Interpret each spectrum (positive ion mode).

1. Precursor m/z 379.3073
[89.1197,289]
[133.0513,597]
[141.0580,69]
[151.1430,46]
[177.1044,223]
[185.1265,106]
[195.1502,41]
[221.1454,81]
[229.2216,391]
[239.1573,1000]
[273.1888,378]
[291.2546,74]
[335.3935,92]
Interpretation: The ion is C20H43O6+. This scan alone may not settle the call. Some main peaks are unassigned, so the spectrum may be mixed. RT 6.4 min.

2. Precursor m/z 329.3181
[268.2650,1000] C17H34NO+
[329.3187,141] C19H41N2O2+ (precursor)
Interpretation: Ion formula probably C19H41N2O2+. RT 7.0 min.
Ranked candidates for C19H40N2O2 [M+H]+: 0.28 N,N-dimethyl-3-(tetradecanoylamino)propan-1-amine oxide, CCCCCCCCCCCCCC(=O)NCCC[N+](C)(C)[O-] | 0.72 something else

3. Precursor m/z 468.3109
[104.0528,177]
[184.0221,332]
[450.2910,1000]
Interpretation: The ion is C22H47NO7P+. This scan alone may not settle the call. Some main peaks are unassigned, so the spectrum may be mixed. RT 6.4 min.

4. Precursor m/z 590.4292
[103.0395,626] C4H7O3+
[121.0656,258] C8H9O+
[133.0866,1000]
[147.0651,65] C6H11O4+
[147.0811,116] C10H11O+
[149.0961,49] C10H13O+
[165.0918,375] C10H13O2+
[167.1062,58]
[177.1132,285]
[191.1078,49] C12H15O2+
[209.1185,240] C12H17O3+
[221.1374,68]
[233.1912,91] C16H25O+
[247.2068,408] C17H27O+
[277.2170,162] C18H29O2+
[291.2332,611] C19H31O2+
[573.4076,45]
[590.4362,72] C31H60NO9+ (precursor)
Interpretation: [M+NH4]+ of C31H56O9; a weak lead is CCCCCCCCCc1ccc(OCCOCCOCCOCCOCCOCCOCCOCCO)cc1 or something close to it. RT 6.5 min.
Ranked candidates for C31H56O9 [M+NH4]+: 0.22 CCCCCCCCCc1ccc(OCCOCCOCCOCCOCCOCCOCCOCCO)cc1 | 0.11 CCCCCCC(C)(C)c1ccc(OCCOCCOCCOCCOCCOCCOCCOCCO)cc1 | 0.67 something else

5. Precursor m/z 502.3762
[100.0051,44]
[121.0655,283] C8H9O+
[133.0867,1000]
[137.8776,45]
[147.0815,62] C10H11O+
[165.0920,560] C10H13O2+
[177.1131,298]
[208.2580,45]
[209.1182,377] C12H17O3+
[247.2073,312] C17H27O+
[264.2706,106] C18H34N+
[271.1566,99]
[281.9735,40]
[291.2333,728]
[315.1848,69]
[335.2617,109]
[359.2077,835] C18H31O7+
[359.2462,44]
[463.1390,41]
[485.3508,283] C27H49O7+
Interpretation: [M+NH4]+ of C27H48O7; a weak lead is CCCCCCCCCc1ccc(OCCOCCOCCOCCOCCOCCO)cc1 or something close to it. Class: Benzene and substituted derivatives. RT 6.1 min.
Ranked candidates for C27H48O7 [M+NH4]+: 0.37 CCCCCCCCCc1ccc(OCCOCCOCCOCCOCCOCCO)cc1 | 0.29 CCCCCCC(C)(C)c1ccc(OCCOCCOCCOCCOCCOCCO)cc1 | 0.04 CCC(C)CCC(CC)c1ccc(OCCOCCOCCOCCOCCOCCO)cc1 | 0.30 something else

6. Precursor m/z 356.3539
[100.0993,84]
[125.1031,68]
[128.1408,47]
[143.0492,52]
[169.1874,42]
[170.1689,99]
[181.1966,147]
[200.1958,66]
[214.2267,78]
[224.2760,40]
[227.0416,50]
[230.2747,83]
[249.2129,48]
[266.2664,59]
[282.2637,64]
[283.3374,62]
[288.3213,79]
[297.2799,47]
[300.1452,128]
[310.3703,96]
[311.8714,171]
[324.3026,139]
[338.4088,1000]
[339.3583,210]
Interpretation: Ion formula probably C22H46NO2+. Some main peaks are unassigned, so the spectrum may be mixed. RT 7.0 min.

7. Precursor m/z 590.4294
[121.0656,217] C8H9O+
[131.0710,57] C6H11O3+
[133.0868,1000]
[147.0815,92] C10H11O+
[149.0972,49] C10H13O+
[163.1125,73] C11H15O+
[165.0918,294] C10H13O2+
[177.1131,229]
[191.1067,47]
[209.1183,158] C12H17O3+
[247.2073,478] C17H27O+
[273.2236,43] C19H29O+
[291.2338,762] C19H31O2+
[447.2608,84] C22H39O9+
Interpretation: [M+NH4]+ of C31H56O9; a weak lead is CCCCCCCCCc1ccc(OCCOCCOCCOCCOCCOCCOCCOCCO)cc1 or something close to it. RT 7.1 min.
Ranked candidates for C31H56O9 [M+NH4]+: 0.29 CCCCCCCCCc1ccc(OCCOCCOCCOCCOCCOCCOCCOCCO)cc1 | 0.04 CCC(C)CCC(CC)c1ccc(OCCOCCOCCOCCOCCOCCOCCOCCO)cc1 | 0.04 CCCCCCC(C)(C)c1ccc(OCCOCCOCCOCCOCCOCCOCCOCCO)cc1 | 0.03 CCCCC(CCCC)c1ccc(OCCOCCOCCOCCOCCOCCOCCOCCO)cc1 | 0.60 something else

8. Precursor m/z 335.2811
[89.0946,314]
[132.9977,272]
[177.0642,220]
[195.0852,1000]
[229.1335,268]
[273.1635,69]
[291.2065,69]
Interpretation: The ion is C18H39O5+. This scan alone may not settle the call. Some main peaks are unassigned, so the spectrum may be mixed. RT 6.5 min.

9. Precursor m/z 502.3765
[93.0706,41] C7H9+
[121.0656,375] C8H9O+
[133.0868,1000]
[147.0814,123] C10H11O+
[165.0921,585] C10H13O2+
[177.1136,241]
[203.1809,54] C15H23+
[209.1181,263] C12H17O3+
[247.2071,394] C17H27O+
[264.2698,60] C18H34N+
[271.1557,80] C14H23O5+
[273.2234,42] C19H29O+
[291.2339,717]
[315.1826,46] C16H27O6+
[330.2811,102]
[359.2087,387] C18H31O7+
[361.2761,381]
[422.2826,42]
[485.3492,81] C27H49O7+
Interpretation: [M+NH4]+ of C27H48O7; a weak lead is CCCCCCCCCc1ccc(OCCOCCOCCOCCOCCOCCO)cc1 or something close to it. RT 7.0 min.
Ranked candidates for C27H48O7 [M+NH4]+: 0.37 CCCCCCCCCc1ccc(OCCOCCOCCOCCOCCOCCO)cc1 | 0.29 CCCCCCC(C)(C)c1ccc(OCCOCCOCCOCCOCCOCCO)cc1 | 0.04 CCC(C)CCC(CC)c1ccc(OCCOCCOCCOCCOCCOCCO)cc1 | 0.30 something else

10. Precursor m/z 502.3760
[121.0653,402] C8H9O+
[133.0867,1000]
[147.0820,94] C10H11O+
[165.0921,583] C10H13O2+
[177.1131,299]
[209.1187,299] C12H17O3+
[247.2072,493] C17H27O+
[264.2716,100]
[271.1556,82] C14H23O5+
[291.2337,699]
[315.1813,41] C16H27O6+
[335.2598,63]
[359.2088,414] C18H31O7+
[423.2422,328]
[485.3492,66] C27H49O7+
Interpretation: [M+NH4]+ of C27H48O7; a weak lead is CCCCCCCCCc1ccc(OCCOCCOCCOCCOCCOCCO)cc1 or something close to it. Class: Benzene and substituted derivatives. RT 6.6 min.
Ranked candidates for C27H48O7 [M+NH4]+: 0.37 CCCCCCCCCc1ccc(OCCOCCOCCOCCOCCOCCO)cc1 | 0.29 CCCCCCC(C)(C)c1ccc(OCCOCCOCCOCCOCCOCCO)cc1 | 0.04 CCC(C)CCC(CC)c1ccc(OCCOCCOCCOCCOCCOCCO)cc1 | 0.30 something else

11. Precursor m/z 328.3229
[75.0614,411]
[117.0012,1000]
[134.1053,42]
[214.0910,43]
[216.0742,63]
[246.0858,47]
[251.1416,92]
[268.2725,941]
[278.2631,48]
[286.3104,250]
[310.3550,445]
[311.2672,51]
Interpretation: The ion is C20H42NO2+. This scan alone may not settle the call. Some main peaks are unassigned, so the spectrum may be mixed. RT 7.0 min.

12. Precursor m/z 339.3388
[84.0805,1000] C5H10N+
[114.0589,256]
[266.3162,148]
[321.3495,139]
Interpretation: The ion is C21H43N2O+. This scan alone may not settle the call. RT 6.8 min.

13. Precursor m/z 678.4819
[117.0916,40] C6H13O2+
[121.0654,176] C8H9O+
[131.0710,92] C6H11O3+
[133.0867,1000] C6H13O3+
[147.0811,112] C10H11O+
[163.1137,50]
[165.0921,269] C10H13O2+
[177.1136,229] C8H17O4+
[191.1081,51] C12H15O2+
[209.1187,58] C12H17O3+
[211.1341,55] C12H19O3+
[247.2072,460] C17H27O+
[273.2218,50]
[291.2338,648] C19H31O2+
[335.2607,57] C21H35O3+
Interpretation: [M+NH4]+ of C35H64O11; a weak lead is CCCCCCCCCc1ccc(OCCOCCOCCOCCOCCOCCOCCOCCOCCOCCO)cc1 or something close to it. RT 6.6 min.
Ranked candidates for C35H64O11 [M+NH4]+: 0.34 CCCCCCCCCc1ccc(OCCOCCOCCOCCOCCOCCOCCOCCOCCOCCO)cc1 | 0.06 CC(C)CC(C)CC(C)c1ccc(OCCOCCOCCOCCOCCOCCOCCOCCOCCOCCO)cc1 | 0.06 CCC(C)CCC(CC)c1ccc(OCCOCCOCCOCCOCCOCCOCCOCCOCCOCCO)cc1 | 0.04 CCCCCCC(C)(C)c1ccc(OCCOCCOCCOCCOCCOCCOCCOCCOCCOCCO)cc1 | 0.03 CC(C)CCCCCCc1ccc(OCCOCCOCCOCCOCCOCCOCCOCCOCCOCCO)cc1 | 0.47 something else

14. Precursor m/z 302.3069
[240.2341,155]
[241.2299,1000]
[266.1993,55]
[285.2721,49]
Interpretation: The ion is C18H40NO2+. Some main peaks are unassigned, so the spectrum may be mixed. RT 7.0 min.

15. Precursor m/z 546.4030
[121.0655,283] C8H9O+
[133.0867,1000]
[147.0812,121] C10H11O+
[149.0971,42] C10H13O+
[165.0922,394] C10H13O2+
[167.9806,50]
[177.1132,222]
[209.1186,165] C12H17O3+
[247.2070,397] C17H27O+
[291.2337,657] C19H31O2+
[315.1833,55]
[335.2621,65]
[403.2354,153] C20H35O8+
[529.3765,44] C29H53O8+
[546.4106,101]
Interpretation: [M+NH4]+ of C29H52O8; a weak lead is CCCCCCCCCc1ccc(OCCOCCOCCOCCOCCOCCOCCO)cc1 or something close to it. RT 6.9 min.
Ranked candidates for C29H52O8 [M+NH4]+: 0.21 CCCCCCCCCc1ccc(OCCOCCOCCOCCOCCOCCOCCO)cc1 | 0.17 CCCCCCC(C)(C)c1ccc(OCCOCCOCCOCCOCCOCCOCCO)cc1 | 0.62 something else

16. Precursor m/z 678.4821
[121.0656,191] C8H9O+
[131.0714,87] C6H11O3+
[133.0867,1000] C6H13O3+
[135.0816,61] C9H11O+
[147.0822,118] C10H11O+
[149.0972,103] C10H13O+
[165.0923,177] C10H13O2+
[177.1133,274] C8H17O4+
[209.1188,83] C12H17O3+
[221.1408,55]
[247.2069,518] C17H27O+
[273.2232,89] C19H29O+
[291.2336,761] C19H31O2+
[335.2601,71] C21H35O3+
Interpretation: [M+NH4]+ of C35H64O11; a weak lead is CCCCCCCCCc1ccc(OCCOCCOCCOCCOCCOCCOCCOCCOCCOCCO)cc1 or something close to it. Class: Phenol ethers. RT 7.0 min.
Ranked candidates for C35H64O11 [M+NH4]+: 0.34 CCCCCCCCCc1ccc(OCCOCCOCCOCCOCCOCCOCCOCCOCCOCCO)cc1 | 0.06 CC(C)CC(C)CC(C)c1ccc(OCCOCCOCCOCCOCCOCCOCCOCCOCCOCCO)cc1 | 0.06 CCC(C)CCC(CC)c1ccc(OCCOCCOCCOCCOCCOCCOCCOCCOCCOCCO)cc1 | 0.04 CCCCCCC(C)(C)c1ccc(OCCOCCOCCOCCOCCOCCOCCOCCOCCOCCO)cc1 | 0.03 CC(C)CCCCCCc1ccc(OCCOCCOCCOCCOCCOCCOCCOCCOCCOCCO)cc1 | 0.47 something else

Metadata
Organism or sample type: Homo sapiens
MS platform: LTQ Orbitrap Velos
Study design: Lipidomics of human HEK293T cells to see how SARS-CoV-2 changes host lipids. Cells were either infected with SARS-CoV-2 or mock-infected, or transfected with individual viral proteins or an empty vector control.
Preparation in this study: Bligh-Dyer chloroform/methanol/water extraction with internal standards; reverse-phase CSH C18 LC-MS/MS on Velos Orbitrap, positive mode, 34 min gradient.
Treatment: viral protein NSP11 plasmid
Time: 48 h
Material: cells
Strain: HEK293T
Data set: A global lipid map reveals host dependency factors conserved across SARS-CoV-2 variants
